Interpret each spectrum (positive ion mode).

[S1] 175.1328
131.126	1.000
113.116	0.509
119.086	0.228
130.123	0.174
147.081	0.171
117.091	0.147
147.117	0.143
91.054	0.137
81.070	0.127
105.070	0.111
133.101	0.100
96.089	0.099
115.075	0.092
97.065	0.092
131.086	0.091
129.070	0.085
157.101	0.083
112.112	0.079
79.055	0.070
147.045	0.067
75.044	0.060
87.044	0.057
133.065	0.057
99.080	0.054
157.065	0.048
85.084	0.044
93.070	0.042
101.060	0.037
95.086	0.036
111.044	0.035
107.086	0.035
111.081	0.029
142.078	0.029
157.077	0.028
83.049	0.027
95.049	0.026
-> Likely formula C9H18O3 ([M+H]+, ion C9H19O3+). Elutes at 280 s.

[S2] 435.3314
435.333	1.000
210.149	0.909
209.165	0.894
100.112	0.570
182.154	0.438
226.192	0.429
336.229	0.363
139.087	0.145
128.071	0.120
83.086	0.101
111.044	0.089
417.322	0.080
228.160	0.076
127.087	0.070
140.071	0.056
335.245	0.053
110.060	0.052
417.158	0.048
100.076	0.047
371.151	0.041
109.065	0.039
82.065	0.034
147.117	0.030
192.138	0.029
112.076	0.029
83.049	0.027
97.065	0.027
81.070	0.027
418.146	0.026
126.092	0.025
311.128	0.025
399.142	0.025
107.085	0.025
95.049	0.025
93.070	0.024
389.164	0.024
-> Likely formula C24H42N4O3 ([M+H]+, ion C24H43N4O3+). Confidence 0.73. Elutes at 280 s.
Peaks:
m/z 83.086 C6H11+
m/z 100.076 C5H10NO+
m/z 100.112 C6H14N+
m/z 109.065 C7H9O+
m/z 110.060 C6H8NO+
m/z 111.044 C6H7O2+
m/z 127.087 C6H11N2O+
m/z 128.071 C6H10NO2+
m/z 139.087 C7H11N2O+
m/z 140.071 C7H10NO2+
m/z 182.154 C11H20NO+
m/z 209.165 C12H21N2O+
m/z 210.149 C12H20NO2+
m/z 226.192 C12H24N3O+
m/z 228.160 C12H22NO3+
m/z 335.245 C18H31N4O2+
m/z 336.229 C18H30N3O3+ (loss of C6H13N)
m/z 417.322 C24H41N4O2+ (loss of H2O)
m/z 435.333 precursor

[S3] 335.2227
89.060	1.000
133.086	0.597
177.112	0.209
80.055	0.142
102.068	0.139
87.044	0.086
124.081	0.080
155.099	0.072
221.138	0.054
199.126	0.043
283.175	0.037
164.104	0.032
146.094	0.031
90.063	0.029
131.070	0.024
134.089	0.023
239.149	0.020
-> Likely formula C20H30O4 ([M+H]+, ion C20H31O4+). Confidence 0.78. Elutes at 285 s.
Peaks:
m/z 87.044 C4H7O2+
Candidates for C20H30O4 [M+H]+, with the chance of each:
Prostaglandin J2, CCCCCC(O)C=CC1C(=O)C=CC1CC=CCCCC(=O)O (0.28)
other (0.72)

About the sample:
Source given for the study: environmental samples
Instrument: Q Exactive
Study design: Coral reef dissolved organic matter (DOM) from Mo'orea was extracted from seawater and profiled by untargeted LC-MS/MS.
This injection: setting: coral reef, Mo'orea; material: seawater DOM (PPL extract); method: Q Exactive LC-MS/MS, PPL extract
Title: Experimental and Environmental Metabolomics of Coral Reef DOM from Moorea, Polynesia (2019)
